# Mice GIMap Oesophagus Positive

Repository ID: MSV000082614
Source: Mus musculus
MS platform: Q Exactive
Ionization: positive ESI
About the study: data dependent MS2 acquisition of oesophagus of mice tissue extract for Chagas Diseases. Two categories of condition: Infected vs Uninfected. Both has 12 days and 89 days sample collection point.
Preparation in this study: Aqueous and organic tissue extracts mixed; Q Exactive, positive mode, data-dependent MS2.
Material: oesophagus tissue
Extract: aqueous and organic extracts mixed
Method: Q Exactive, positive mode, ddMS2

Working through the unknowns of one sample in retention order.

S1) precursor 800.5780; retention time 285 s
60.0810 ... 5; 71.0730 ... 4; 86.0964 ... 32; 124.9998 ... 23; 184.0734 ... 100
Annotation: Ion formula probably C44H83NO9P+. Class: Glycerophospholipids. Estimated probability 0.88.

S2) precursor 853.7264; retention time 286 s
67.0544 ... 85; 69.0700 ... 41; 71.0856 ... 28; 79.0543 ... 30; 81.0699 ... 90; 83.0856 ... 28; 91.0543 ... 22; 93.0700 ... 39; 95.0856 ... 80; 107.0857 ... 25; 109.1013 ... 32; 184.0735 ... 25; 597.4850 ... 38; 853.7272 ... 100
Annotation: Likely formula C53H98O6 ([M+Na]+, ion C53H98NaO6+). Class: Glycerolipids. Estimated probability 0.75.

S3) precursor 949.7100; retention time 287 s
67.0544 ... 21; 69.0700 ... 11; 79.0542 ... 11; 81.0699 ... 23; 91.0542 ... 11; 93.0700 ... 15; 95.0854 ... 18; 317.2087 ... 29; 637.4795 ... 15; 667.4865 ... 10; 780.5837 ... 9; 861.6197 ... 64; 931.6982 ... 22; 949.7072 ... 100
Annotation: Neutral losses: H2O to 931.6982. Ion formula probably C57H98NaO9+.

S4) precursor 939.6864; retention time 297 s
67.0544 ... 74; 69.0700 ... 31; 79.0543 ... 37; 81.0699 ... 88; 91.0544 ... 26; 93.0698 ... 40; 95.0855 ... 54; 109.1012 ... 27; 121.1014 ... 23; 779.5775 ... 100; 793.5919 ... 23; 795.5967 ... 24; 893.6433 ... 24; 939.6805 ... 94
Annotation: Neutral losses: C2H6O to 893.6433. Small ions: 95.0855 C7H11+, 93.0698 C7H9+, 81.0699 C6H9+, 79.0543 C6H7+, 67.0544 C5H7+.

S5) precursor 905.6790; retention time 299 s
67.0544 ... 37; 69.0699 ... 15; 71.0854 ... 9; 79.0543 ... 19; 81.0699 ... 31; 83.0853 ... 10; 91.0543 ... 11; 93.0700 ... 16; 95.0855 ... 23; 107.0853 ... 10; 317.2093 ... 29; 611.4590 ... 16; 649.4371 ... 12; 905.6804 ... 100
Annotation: Ion formula probably C55H94NaO8+.

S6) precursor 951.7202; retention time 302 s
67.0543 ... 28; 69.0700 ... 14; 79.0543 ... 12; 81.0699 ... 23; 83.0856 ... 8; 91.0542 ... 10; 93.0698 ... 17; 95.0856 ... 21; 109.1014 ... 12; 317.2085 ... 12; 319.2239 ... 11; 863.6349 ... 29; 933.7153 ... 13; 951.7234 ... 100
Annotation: Small ions: 95.0856 C7H11+, 93.0698 C7H9+, 81.0699 C6H9+, 69.0700 C5H9+, 67.0543 C5H7+.

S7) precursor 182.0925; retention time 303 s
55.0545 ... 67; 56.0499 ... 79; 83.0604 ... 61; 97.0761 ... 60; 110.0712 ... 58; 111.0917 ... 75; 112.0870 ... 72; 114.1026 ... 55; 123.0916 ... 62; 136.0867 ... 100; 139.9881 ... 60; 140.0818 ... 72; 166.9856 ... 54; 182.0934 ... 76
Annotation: Neutral losses: C2H2O to 140.0818, CH2O2 to 136.0867. Ion formula probably C8H12N3O2+. Estimated probability 0.77.
Possible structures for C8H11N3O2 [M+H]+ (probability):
  CC(=O)C(=O)NCCc1cnc[nH]1 (in silico) 0.15
  2-(ethenylamino)-3-(1H-imidazol-5-yl)propanoic acid, C=CNC(Cc1cnc[nH]1)C(=O)O 0.06
  other 0.79

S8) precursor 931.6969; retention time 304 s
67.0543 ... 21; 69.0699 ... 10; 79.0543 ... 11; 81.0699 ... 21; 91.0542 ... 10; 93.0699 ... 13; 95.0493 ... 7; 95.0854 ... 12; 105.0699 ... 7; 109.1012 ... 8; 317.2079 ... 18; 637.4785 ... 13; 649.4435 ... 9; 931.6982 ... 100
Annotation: Ion formula probably C57H96NaO8+. Estimated probability 0.78.

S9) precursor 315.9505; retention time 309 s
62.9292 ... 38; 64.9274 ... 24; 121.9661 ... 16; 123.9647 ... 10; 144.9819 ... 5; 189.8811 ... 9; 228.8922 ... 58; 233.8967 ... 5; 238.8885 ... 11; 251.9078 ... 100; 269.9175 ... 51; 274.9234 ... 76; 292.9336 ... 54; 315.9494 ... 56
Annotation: Likely inorganic or metal-containing ion. Estimated probability 0.80.

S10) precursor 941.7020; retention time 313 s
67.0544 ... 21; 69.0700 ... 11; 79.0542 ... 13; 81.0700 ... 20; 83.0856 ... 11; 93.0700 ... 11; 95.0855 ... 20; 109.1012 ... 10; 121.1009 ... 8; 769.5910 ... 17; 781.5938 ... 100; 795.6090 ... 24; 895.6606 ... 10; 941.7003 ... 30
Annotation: Neutral losses: C2H6O to 895.6606. Ion formula probably C59H98KO6+. This ion alone may not settle the call. Estimated probability 0.78.

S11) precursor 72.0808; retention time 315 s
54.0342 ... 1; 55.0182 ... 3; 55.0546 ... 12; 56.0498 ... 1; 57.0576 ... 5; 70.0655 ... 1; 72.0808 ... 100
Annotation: Neutral losses: NH3 to 55.0546. Likely formula C4H9N ([M+H]+, ion C4H10N+). Estimated probability 0.88.
Possible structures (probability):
  Pyrrolidine, C1CCNC1 as [M+H]+ 0.24
  1-amino-2-methylpropan-2-ol, CC(C)(O)CN as [M+H-H2O]+ 0.05
  other 0.71

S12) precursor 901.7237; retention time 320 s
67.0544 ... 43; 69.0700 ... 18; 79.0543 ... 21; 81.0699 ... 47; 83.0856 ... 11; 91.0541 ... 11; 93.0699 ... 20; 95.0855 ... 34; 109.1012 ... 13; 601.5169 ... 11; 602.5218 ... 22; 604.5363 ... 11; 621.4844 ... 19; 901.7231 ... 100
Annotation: Ion formula probably C57H98NaO6+.

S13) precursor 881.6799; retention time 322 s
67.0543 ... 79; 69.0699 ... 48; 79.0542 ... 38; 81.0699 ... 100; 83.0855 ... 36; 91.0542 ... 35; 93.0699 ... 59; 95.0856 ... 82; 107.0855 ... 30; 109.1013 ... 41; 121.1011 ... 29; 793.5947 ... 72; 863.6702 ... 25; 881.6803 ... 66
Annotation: Neutral losses: H2O to 863.6702. Small ions: 95.0856 C7H11+, 93.0699 C7H9+, 81.0699 C6H9+, 69.0699 C5H9+, 67.0543 C5H7+.

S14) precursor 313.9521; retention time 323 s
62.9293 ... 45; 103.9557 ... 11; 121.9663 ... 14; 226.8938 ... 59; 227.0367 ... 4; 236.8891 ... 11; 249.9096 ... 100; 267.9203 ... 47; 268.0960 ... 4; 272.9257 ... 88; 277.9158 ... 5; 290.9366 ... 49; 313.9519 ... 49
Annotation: Likely inorganic or metal-containing ion. Estimated probability 0.80.

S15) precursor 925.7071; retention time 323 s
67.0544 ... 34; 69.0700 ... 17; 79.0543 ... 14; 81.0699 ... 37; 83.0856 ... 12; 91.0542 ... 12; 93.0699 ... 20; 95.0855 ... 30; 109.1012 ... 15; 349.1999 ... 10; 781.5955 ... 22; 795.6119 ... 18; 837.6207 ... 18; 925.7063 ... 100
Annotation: Small ions: 95.0855 C7H11+, 93.0699 C7H9+, 81.0699 C6H9+, 69.0700 C5H9+, 67.0544 C5H7+.

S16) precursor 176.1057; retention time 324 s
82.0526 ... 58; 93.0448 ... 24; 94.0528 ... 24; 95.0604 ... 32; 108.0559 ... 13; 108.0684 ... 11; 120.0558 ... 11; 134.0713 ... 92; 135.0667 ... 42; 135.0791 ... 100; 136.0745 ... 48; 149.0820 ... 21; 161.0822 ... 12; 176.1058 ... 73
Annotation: Small ions: 161.0822 C8H9N4+, 149.0820 C7H9N4+, 135.0667 C6H7N4+, 134.0713 C7H8N3+, 108.0559 C5H6N3+.

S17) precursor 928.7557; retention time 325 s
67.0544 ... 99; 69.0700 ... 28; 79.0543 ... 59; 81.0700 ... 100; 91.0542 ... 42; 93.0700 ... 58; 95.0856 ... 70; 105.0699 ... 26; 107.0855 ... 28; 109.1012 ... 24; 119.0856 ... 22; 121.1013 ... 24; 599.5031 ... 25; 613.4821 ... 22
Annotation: Ion formula probably C57H102NO8+.

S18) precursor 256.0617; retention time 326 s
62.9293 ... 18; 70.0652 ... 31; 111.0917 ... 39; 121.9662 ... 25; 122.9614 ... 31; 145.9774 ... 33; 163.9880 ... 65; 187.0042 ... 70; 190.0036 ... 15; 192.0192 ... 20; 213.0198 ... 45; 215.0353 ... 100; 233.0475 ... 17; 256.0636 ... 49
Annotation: Probably not a sample metabolite as such: iron adduct ion, FeC8H16N4O2+. Estimated probability 0.88.

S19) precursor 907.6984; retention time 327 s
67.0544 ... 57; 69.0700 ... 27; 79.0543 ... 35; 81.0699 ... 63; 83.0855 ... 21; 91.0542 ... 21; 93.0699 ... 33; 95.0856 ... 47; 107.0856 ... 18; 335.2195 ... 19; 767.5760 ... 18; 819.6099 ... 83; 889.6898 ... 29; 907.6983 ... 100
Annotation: Neutral losses: H2O to 889.6898. Small ions: 95.0856 C7H11+, 93.0699 C7H9+, 81.0699 C6H9+, 79.0543 C6H7+, 67.0544 C5H7+.

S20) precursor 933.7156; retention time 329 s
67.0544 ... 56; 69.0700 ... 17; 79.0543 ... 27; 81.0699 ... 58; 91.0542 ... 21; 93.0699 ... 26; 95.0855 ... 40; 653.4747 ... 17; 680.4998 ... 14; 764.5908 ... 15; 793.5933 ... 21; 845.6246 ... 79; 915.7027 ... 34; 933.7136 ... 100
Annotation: Ion formula probably C57H98NaO8+.

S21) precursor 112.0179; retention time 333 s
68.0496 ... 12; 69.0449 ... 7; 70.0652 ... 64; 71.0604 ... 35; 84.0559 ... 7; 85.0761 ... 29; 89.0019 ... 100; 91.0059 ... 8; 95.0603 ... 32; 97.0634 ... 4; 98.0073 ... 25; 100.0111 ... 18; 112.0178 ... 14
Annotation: Not annotated.

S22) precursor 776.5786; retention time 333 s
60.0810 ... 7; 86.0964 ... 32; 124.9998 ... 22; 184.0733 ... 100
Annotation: Likely formula C42H82NO9P ([M+H]+, ion C42H83NO9P+). Class: Glycerophospholipids. Estimated probability 0.85.

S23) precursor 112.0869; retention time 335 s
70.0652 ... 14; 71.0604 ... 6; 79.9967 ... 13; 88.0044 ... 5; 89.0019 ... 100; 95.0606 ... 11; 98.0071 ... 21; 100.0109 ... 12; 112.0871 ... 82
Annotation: Neutral losses: NH3 to 95.0606. Likely formula C5H9N3 ([M+H]+, ion C5H10N3+). Some main peaks are unassigned, so the spectrum may be mixed.

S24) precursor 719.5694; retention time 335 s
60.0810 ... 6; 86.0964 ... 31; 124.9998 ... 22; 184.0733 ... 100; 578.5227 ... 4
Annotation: Likely formula C39H79N2O7P ([M+H]+, ion C39H80N2O7P+). Estimated probability 0.87.

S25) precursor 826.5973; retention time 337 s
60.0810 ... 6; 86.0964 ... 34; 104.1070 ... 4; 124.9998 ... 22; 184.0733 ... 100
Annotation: Likely formula C46H84NO9P ([M+H]+, ion C46H85NO9P+). Class: Glycerophospholipids. Estimated probability 0.87.

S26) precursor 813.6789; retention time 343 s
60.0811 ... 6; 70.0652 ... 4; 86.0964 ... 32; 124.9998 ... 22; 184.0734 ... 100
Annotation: Small ions: 86.0964 C5H12N+, 60.0811 C3H10N+.

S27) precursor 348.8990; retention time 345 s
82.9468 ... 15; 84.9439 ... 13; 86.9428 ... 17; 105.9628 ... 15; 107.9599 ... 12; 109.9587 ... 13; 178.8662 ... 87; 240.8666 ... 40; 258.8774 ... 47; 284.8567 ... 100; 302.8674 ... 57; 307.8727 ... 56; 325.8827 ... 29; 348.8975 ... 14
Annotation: Likely inorganic or metal-containing ion. Estimated probability 0.80.

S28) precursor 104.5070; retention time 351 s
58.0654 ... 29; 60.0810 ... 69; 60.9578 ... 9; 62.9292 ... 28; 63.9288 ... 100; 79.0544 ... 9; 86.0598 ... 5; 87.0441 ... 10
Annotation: Unassigned.

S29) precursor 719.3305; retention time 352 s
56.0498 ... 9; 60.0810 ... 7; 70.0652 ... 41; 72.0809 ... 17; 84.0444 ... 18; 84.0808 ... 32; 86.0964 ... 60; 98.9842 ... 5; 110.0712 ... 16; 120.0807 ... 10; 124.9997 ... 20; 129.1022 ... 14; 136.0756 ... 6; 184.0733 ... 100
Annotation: Small ions: 86.0964 C5H12N+, 84.0808 C5H10N+, 84.0444 C4H6NO+, 72.0809 C4H10N+, 70.0652 C4H8N+. Possible markers: 84.0808 (lysine or pipecolate immonium), 84.0444 (glutamate or glutamine fragment), 70.0652 (proline immonium).
